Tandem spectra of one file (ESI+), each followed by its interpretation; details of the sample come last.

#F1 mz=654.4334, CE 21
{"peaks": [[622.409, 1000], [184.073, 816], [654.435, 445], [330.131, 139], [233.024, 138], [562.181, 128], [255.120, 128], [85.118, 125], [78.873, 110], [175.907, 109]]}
No confident formula. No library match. Eluted at 301 s.

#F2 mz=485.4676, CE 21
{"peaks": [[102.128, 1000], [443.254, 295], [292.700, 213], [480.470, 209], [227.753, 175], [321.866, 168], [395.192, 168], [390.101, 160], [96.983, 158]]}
Tentative composition C29H61N2O3+. This scan alone may not settle the call. Much of the strong signal is not assigned to this ion. Eluted at 301 s.

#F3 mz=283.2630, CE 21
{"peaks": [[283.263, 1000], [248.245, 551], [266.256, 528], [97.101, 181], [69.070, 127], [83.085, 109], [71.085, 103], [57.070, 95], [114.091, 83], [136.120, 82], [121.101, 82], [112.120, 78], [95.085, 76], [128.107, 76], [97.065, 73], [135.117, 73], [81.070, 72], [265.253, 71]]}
Composition C18H35O2+; not identified further. This scan alone may not settle the call. The spectrum may be mixed. Eluted at 313 s.

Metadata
Species: Homo sapiens; human cytomegalovirus
MS platform: Thermo Orbitrap Exploris 240
Preparation in this study: Cells scraped in cold 50% methanol, two chloroform extractions, dried under nitrogen, resuspended in chloroform:methanol:isopropanol 1:1:1. Reversed-phase Kinetex C18 LC, Orbitrap Exploris 240, positive mode.
Run details: method: positive mode, reversed phase C18; time: 72 hours post infection; strain: primary human foreskin fibroblasts (HFF); treatment: HCMV infection with vehicle (water); material: cultured primary fibroblast cells
Dataset: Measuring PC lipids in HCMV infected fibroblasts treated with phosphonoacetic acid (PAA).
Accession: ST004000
